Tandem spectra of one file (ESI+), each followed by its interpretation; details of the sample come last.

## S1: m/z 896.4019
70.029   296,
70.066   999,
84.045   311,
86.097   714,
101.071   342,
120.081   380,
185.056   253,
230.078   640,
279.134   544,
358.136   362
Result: By mass alone: 120.081 C8H10N+, 101.071 C4H9N2O+, 86.097 C5H12N+, 84.045 C4H6NO+, 70.066 C4H8N+, 70.029 C3H4NO+. Possible markers: 120.081 (phenylalanine immonium), 84.045 (glutamate or glutamine fragment), 70.066 (proline immonium). It comes off at 403 s.

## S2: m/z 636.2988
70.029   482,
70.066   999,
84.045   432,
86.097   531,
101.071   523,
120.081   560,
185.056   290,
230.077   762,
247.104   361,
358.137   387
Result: By mass alone: 120.081 C8H10N+, 101.071 C4H9N2O+, 86.097 C5H12N+, 84.045 C4H6NO+, 70.066 C4H8N+, 70.029 C3H4NO+. Possible markers: 120.081 (phenylalanine immonium), 84.045 (glutamate or glutamine fragment), 70.066 (proline immonium). It comes off at 354 s.

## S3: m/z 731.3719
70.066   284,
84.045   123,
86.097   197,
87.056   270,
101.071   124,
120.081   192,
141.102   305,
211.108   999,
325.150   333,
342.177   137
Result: By mass alone: 141.102 C7H13N2O+, 120.081 C8H10N+, 101.071 C4H9N2O+, 87.056 C3H7N2O+, 86.097 C5H12N+, 84.045 C4H6NO+, 70.066 C4H8N+. Possible markers: 120.081 (phenylalanine immonium), 86.097 (leucine or isoleucine immonium), 70.066 (proline immonium). It comes off at 443 s.

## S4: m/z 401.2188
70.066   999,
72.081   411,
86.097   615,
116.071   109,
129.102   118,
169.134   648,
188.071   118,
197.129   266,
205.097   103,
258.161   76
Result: Tentatively CC(C)C(NC(=O)C1CCCN1)C(=O)NC(Cc1c[nH]c2ccccc12)C(=O)O or a related isomer (C21H28N4O4, [M+H]+). (p = 0.63). It comes off at 314 s.
Assigned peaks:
70.066 C4H8N+
72.081 C4H10N+
86.097 C5H12N+
116.071 C5H10NO2+
129.102 C6H13N2O+
169.134 C9H17N2O+
188.071 C11H10NO2+
197.129 C10H17N2O2+
205.097 C11H13N2O2+ loss of C10H16N2O2
258.161 C15H20N3O+ loss of C6H9NO3
Possible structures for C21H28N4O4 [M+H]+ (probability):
CC(C)C(NC(=O)C1CCCN1)C(=O)NC(Cc1c[nH]c2ccccc12)C(=O)O 63%
not listed 37%

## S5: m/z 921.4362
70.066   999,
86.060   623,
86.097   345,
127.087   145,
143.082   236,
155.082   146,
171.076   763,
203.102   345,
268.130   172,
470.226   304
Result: By mass alone: 171.076 C7H11N2O3+, 155.082 C7H11N2O2+, 143.082 C6H11N2O2+, 127.087 C6H11N2O+, 86.097 C5H12N+, 86.060 C4H8NO+, 70.066 C4H8N+. Possible markers: 86.097 (leucine or isoleucine immonium), 70.066 (proline immonium). It comes off at 310 s.

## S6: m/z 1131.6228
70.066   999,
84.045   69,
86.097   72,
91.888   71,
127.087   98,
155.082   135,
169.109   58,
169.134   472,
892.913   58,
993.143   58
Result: Best ion formula, uncertain: C51H83N14O15+. (p = 0.57). It comes off at 352 s.
Assigned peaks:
70.066 C4H8N+
84.045 C4H6NO+
86.097 C5H12N+
127.087 C6H11N2O+
155.082 C7H11N2O2+
169.109 C7H13N4O+
169.134 C9H17N2O+

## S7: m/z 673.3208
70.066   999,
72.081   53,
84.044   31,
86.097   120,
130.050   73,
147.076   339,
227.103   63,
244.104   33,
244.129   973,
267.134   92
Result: By mass alone: 147.076 C5H11N2O3+, 130.050 C5H8NO3+, 86.097 C5H12N+, 72.081 C4H10N+, 70.066 C4H8N+. Possible markers: 70.066 (proline immonium). It comes off at 402 s.

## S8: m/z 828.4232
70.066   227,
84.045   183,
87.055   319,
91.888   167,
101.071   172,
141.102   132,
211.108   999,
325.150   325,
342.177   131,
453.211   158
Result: By mass alone: 141.102 C7H13N2O+, 101.071 C4H9N2O+, 87.055 C3H7N2O+, 84.045 C4H6NO+, 70.066 C4H8N+. Possible markers: 84.045 (glutamate or glutamine fragment), 70.066 (proline immonium). It comes off at 453 s.

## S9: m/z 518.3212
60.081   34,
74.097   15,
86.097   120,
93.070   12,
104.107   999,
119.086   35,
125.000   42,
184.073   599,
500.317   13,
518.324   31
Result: Tentative formulas, best first: C24H50NNaO7P+ (score 0.32, explains 93%). By mass alone: 104.107 C5H14NO+, 86.097 C5H12N+. Possible markers: 104.107 (choline). It comes off at 673 s.

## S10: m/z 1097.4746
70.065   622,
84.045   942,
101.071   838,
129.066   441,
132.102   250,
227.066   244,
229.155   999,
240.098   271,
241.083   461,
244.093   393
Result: By mass alone: 132.102 C6H14NO2+, 129.066 C5H9N2O2+, 101.071 C4H9N2O+, 84.045 C4H6NO+, 70.065 C4H8N+. Possible markers: 84.045 (glutamate or glutamine fragment), 70.065 (proline immonium). It comes off at 309 s.

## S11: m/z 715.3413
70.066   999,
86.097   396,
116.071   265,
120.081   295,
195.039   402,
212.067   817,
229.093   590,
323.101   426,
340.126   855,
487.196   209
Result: By mass alone: 120.081 C8H10N+, 116.071 C5H10NO2+, 86.097 C5H12N+, 70.066 C4H8N+. Possible markers: 120.081 (phenylalanine immonium), 86.097 (leucine or isoleucine immonium), 70.066 (proline immonium). It comes off at 406 s.

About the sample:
Sample origin: Bacteroides thetaiotaomicron
Instrument: Q Exactive
Preparation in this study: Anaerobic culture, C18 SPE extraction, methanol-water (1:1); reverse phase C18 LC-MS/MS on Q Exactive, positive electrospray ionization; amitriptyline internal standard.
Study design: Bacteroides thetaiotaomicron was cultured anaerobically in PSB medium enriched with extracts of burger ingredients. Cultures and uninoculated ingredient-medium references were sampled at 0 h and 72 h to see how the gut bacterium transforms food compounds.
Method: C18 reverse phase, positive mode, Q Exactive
Strain: VPI-5482
Time: 72 h
Extract: C18 SPE, methanol-water (1:1)
Treatment: Mayonnaise extract
Medium: PSB
Project: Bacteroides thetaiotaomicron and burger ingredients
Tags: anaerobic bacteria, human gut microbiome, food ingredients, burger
